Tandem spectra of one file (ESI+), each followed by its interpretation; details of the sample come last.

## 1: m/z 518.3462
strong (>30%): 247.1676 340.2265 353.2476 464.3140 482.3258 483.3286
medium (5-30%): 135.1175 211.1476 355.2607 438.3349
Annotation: Best ion formula, uncertain: C30H48NO6+. Retention time: 548 s.
Peak formulas, by exact mass: 135.1175: C10H15+; 211.1476: C16H19+; 247.1676: C16H23O2+; 340.2265: C22H30NO2+; 353.2476: C24H33O2+; 355.2607: C24H35O2+; 438.3349: C29H44NO2+; 464.3140: C30H42NO3+; 482.3258: C30H44NO4+

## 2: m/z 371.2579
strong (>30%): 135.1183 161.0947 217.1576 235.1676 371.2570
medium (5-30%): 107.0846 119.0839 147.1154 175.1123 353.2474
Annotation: [M+H]+ of C24H34O3, probably 3-oxochola-4,6-dien-24-oate, CC(CCC(=O)O)C1CCC2C3C=CC4=CC(=O)CCC4(C)C3CCC12C. Retention time: 547 s.
Chance of each structure for C24H34O3 [M+H]+: 0.82 3-oxochola-4,6-dien-24-oate, CC(CCC(=O)O)C1CCC2C3C=CC4=CC(=O)CCC4(C)C3CCC12C; 0.03 C=CCC1CC2=CC(=O)CCC2(C)C2CCC3(C)C(CC(=O)O)CCC3C12; 0.15 other
Peak formulas, by exact mass: 107.0846: C8H11+; 119.0839: C9H11+; 135.1183: C10H15+; 147.1154: C11H15+; 161.0947: C11H13O+; 175.1123: C12H15O+; 217.1576: C15H21O+; 235.1676: C15H23O2+; 353.2474: C24H33O2+; 371.2570: C24H35O3+ (precursor)

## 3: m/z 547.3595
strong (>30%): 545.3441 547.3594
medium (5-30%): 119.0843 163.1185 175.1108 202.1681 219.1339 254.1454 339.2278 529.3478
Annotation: Neutral losses: H2O to 529.3478. Retention time: 559 s.

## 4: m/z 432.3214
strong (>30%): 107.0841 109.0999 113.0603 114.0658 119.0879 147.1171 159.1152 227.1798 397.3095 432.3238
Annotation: Candidate ion formulas, none certain: C25H42N3O3+ (score 0.24, explains 91%). Retention time: 513 s.

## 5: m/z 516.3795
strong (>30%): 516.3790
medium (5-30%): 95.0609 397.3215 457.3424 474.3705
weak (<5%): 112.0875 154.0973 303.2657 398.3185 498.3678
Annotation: Candidate ion formulas, none certain: C30H50N3O4+ (score 0.44, explains 96%). Neutral losses: H2O to 498.3678, C2H2O to 474.3705. Low-mass fragments fit 95.0609 C5H7N2+. Retention time: 560 s.

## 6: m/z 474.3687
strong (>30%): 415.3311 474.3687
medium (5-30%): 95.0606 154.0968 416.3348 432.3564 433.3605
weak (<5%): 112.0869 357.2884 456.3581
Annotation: Best ion formula, uncertain: C28H48N3O3+. Retention time: 531 s.
Peak formulas, by exact mass: 95.0606: C5H7N2+; 112.0869: C5H10N3+; 154.0968: C7H12N3O+; 357.2884: C23H37N2O+; 415.3311: C26H43N2O2+; 432.3564: C26H46N3O2+; 456.3581: C28H46N3O2+; 474.3687: C28H48N3O3+ (precursor)

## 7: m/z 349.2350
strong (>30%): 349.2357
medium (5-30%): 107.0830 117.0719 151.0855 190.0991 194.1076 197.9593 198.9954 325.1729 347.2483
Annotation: Best ion formula, uncertain: C21H33O4+. This scan alone may not settle the call. Retention time: 546 s.

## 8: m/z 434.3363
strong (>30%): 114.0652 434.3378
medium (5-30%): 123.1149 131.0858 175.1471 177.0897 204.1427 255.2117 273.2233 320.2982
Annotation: Candidate ion formulas, none certain: C25H44N3O3+ (score 0.22, explains 82%). Low-mass fragments fit 131.0858 C10H11+. Retention time: 543 s.

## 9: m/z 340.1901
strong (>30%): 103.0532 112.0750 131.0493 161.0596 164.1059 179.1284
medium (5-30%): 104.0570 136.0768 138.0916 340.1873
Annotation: Best ion formula, uncertain: C21H26NO3+. Retention time: 555 s.
Peak formulas, by exact mass: 103.0532: C8H7+; 112.0750: C6H10NO+; 131.0493: C9H7O+; 136.0768: C8H10NO+; 138.0916: C8H12NO+; 161.0596: C10H9O2+; 164.1059: C10H14NO+; 340.1873: C21H26NO3+ (precursor)

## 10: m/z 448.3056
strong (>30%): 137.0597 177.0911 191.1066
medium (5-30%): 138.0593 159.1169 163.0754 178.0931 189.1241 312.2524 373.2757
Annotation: Best ion formula, uncertain: C26H42NO5+. Retention time: 562 s.
Peak formulas, by exact mass: 137.0597: C8H9O2+; 159.1169: C12H15+; 163.0754: C10H11O2+; 177.0911: C11H13O2+; 191.1066: C12H15O2+; 312.2524: C18H34NO3+; 373.2757: C24H37O3+

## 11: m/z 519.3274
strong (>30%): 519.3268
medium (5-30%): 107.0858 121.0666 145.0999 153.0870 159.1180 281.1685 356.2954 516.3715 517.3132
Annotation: Candidate ion formulas, none certain: C29H47N2O4S+ (score 0.09, explains 86%). Retention time: 514 s.

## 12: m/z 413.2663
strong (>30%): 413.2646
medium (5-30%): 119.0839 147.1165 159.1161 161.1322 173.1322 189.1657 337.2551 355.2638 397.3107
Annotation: Best ion formula, uncertain: C24H38NaO4+. Retention time: 505 s.
Peak formulas, by exact mass: 147.1165: C11H15+; 159.1161: C12H15+; 161.1322: C12H17+; 173.1322: C13H17+; 189.1657: C14H21+; 337.2551: C24H33O+; 413.2646: C24H38NaO4+ (precursor)

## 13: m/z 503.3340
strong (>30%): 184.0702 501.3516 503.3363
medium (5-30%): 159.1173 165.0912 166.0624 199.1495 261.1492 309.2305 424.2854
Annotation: Unassigned. Retention time: 564 s.

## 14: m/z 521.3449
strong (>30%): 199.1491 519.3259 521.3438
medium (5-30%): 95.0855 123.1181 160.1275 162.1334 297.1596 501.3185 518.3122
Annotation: Low-mass fragments fit 123.1181 C9H15+. Retention time: 517 s.

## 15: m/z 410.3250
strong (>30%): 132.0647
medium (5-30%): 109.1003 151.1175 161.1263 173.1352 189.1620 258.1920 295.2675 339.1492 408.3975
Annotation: Best ion formula, uncertain: C24H44NO4+. Some main peaks are unassigned, so the spectrum may be mixed. Retention time: 537 s.

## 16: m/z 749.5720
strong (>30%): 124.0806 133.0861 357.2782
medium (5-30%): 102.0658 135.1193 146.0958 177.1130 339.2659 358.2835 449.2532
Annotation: Best ion formula, uncertain: C48H77O6+. Retention time: 496 s.
Peak formulas, by exact mass: 339.2659: C24H35O+; 357.2782: C24H37O2+

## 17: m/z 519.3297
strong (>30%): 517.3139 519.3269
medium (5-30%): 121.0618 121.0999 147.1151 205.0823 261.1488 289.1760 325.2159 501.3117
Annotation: Candidate ion formulas, none certain: C25H47N2O9+ (score 0.11, explains 91%). Retention time: 515 s.

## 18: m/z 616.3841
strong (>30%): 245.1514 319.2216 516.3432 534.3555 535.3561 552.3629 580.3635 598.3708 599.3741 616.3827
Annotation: Candidate ion formulas, none certain: C33H55NNaO8+ (score 0.21, explains 92%). Neutral losses: H2O to 598.3708, 2 H2O to 580.3635, CH2O2 + H2O to 552.3629. Retention time: 558 s.

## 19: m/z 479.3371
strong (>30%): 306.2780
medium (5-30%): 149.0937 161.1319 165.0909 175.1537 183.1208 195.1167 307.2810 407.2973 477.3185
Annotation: Unassigned. Retention time: 527 s.

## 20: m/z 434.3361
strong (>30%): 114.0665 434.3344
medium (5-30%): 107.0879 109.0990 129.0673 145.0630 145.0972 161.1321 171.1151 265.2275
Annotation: Candidate ion formulas, none certain: C25H44N3O3+ (score 0.24, explains 81%). Retention time: 542 s.

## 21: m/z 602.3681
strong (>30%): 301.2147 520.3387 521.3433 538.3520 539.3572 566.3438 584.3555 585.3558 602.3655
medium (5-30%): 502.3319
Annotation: Best ion formula, uncertain: C34H52NO8+. Retention time: 528 s.
Peak formulas, by exact mass: 301.2147: C20H29O2+; 520.3387: C33H46NO4+; 538.3520: C33H48NO5+; 566.3438: C34H48NO6+; 584.3555: C34H50NO7+; 602.3655: C34H52NO8+ (precursor)

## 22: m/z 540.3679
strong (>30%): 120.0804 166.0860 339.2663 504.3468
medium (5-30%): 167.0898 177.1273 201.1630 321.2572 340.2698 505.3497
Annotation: Tentatively Phe-DCA, CC(CCC(=O)NC(Cc1ccccc1)C(=O)O)C1CCC2C3CCC4CC(O)CCC4(C)C3CC(O)C12C (C33H49NO5, [M+H]+). Retention time: 520 s.
Chance of each structure for C33H49NO5 [M+H]+: 0.65 Phe-DCA, CC(CCC(=O)NC(Cc1ccccc1)C(=O)O)C1CCC2C3CCC4CC(O)CCC4(C)C3CC(O)C12C; 0.04 Phenylalanine conjugated chenodeoxycholic acid, CC(CCC(=O)NC(Cc1ccccc1)C(=O)O)C1CCC2C3C(O)CC4CC(O)CCC4(C)C3CCC12C; 0.31 other
Peak formulas, by exact mass: 120.0804: C8H10N+; 166.0860: C9H12NO2+; 177.1273: C12H17O+; 201.1630: C15H21+; 321.2572: C24H33+; 339.2663: C24H35O+; 504.3468: C33H46NO3+

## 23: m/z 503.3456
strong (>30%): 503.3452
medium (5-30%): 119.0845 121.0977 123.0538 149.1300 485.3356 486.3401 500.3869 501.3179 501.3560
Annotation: Neutral losses: H2O to 485.3356. Retention time: 572 s.

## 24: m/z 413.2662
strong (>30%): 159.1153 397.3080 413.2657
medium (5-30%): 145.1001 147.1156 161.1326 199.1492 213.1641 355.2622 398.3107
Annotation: C24H38NaO4+; most likely C24H38O4 as [M+Na]+. No structure assigned. Retention time: 507 s.
Chance of each structure for C24H38O4 [M+Na]+: 0.29 Apocholic acid, CC(CCC(=O)O)C1CCC2=C3CCC4CC(O)CCC4(C)C3CC(O)C21C; 0.05 7alpha,12alpha-Dihydroxy-5beta-chol-2-en-24-oic Acid, CC(CCC(=O)O)C1CCC2C3C(O)CC4CC=CCC4(C)C3CC(O)C12C; 0.66 other
Peak formulas, by exact mass: 161.1326: C12H17+; 199.1492: C15H19+; 213.1641: C16H21+; 413.2657: C24H38NaO4+ (precursor)

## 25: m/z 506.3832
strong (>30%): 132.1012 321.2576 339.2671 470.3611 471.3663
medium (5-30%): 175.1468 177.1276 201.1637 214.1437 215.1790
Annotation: Likely leucinodeoxycholic acid, CC(C)CC(NC(=O)CCC(C)C1CCC2C3CCC4CC(O)CCC4(C)C3CC(O)C12C)C(=O)O or a close isomer (C30H51NO5, [M+H]+). Retention time: 512 s.
Chance of each structure for C30H51NO5 [M+H]+: 0.73 leucinodeoxycholic acid, CC(C)CC(NC(=O)CCC(C)C1CCC2C3CCC4CC(O)CCC4(C)C3CC(O)C12C)C(=O)O; 0.03 Ile-DCA, CCC(C)C(NC(=O)CCC(C)C1CCC2C3CCC4CC(O)CCC4(C)C3CC(O)C12C)C(=O)O; 0.24 other
Peak formulas, by exact mass: 132.1012: C6H14NO2+; 175.1468: C13H19+; 177.1276: C12H17O+; 201.1637: C15H21+; 214.1437: C11H20NO3+; 215.1790: C16H23+; 470.3611: C30H48NO3+

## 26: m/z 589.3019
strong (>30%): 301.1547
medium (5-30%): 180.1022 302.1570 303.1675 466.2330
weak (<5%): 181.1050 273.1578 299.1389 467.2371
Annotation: C33H41N4O6+; most likely C33H40N4O6 as [M+H]+. No structure assigned. Retention time: 582 s.
Chance of each structure for C33H40N4O6 [M+H]+: 0.30 C=CC1=C(C)C(Cc2[nH]c(Cc3[nH]c(CC4NC(=O)C(C)=C4C=C)c(C)c3CCC(=O)O)c(CCC(=O)O)c2C)NC1=O; 0.03 C=CC1=C(C)C(Cc2[nH]c(Cc3[nH]c(CC4NC(=O)C(C=C)=C4C)c(C)c3CCC(=O)O)c(CCC(=O)O)c2C)NC1=O (in silico); 0.67 other
Peak formulas, by exact mass: 180.1022: C10H14NO2+; 299.1389: C17H19N2O3+

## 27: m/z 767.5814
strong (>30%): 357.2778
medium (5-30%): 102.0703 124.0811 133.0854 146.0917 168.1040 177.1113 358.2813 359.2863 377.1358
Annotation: Best ion formula, uncertain: C48H79O7+. Retention time: 497 s.
Peak formulas, by exact mass: 357.2778: C24H37O2+

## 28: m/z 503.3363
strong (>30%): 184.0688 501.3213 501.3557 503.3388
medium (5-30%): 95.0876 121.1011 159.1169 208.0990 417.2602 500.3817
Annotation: Best ion formula, uncertain: C28H48NaO6+. This scan alone may not settle the call. Retention time: 566 s.

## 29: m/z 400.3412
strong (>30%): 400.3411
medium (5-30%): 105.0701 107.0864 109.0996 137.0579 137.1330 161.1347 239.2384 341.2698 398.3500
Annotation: Best ion formula, uncertain: C23H46NO4+. Retention time: 575 s.

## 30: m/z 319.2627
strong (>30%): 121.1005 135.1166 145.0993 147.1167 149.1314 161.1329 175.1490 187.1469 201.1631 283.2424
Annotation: [M+H]+ of C21H34O2; a weak lead is 3alpha-hydroxy-5alpha-pregnan-20-one, CC(=O)C1CCC2C3CCC4CC(O)CCC4(C)C3CCC12C or something close to it. Class: Steroids and steroid derivatives. Retention time: 540 s.
Chance of each structure for C21H34O2 [M+H]+: 0.32 3alpha-hydroxy-5alpha-pregnan-20-one, CC(=O)C1CCC2C3CCC4CC(O)CCC4(C)C3CCC12C; 0.06 CC(=O)C1CCC2C3CCC4CC(C)(O)CCC4C3CCC12C; 0.04 CC(=O)C1CCC2C3CCC4(C)CC(O)CCC4C3CCC12C; 0.03 CC=C1CCC2C3CCC4CC(O)CCC4(C)C3C(O)CC12C; 0.55 other
Peak formulas, by exact mass: 121.1005: C9H13+; 135.1166: C10H15+; 145.0993: C11H13+; 147.1167: C11H15+; 149.1314: C11H17+; 161.1329: C12H17+; 175.1490: C13H19+; 187.1469: C14H19+; 201.1631: C15H21+; 283.2424: C21H31+

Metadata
Organisms in the study include: Homo sapiens, Rattus norvegicus
Acquired on: maXis
Preparation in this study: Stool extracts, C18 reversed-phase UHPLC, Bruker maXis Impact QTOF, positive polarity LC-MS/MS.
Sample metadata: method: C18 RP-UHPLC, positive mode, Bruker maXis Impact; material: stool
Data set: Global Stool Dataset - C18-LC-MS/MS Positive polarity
Tags: Stool
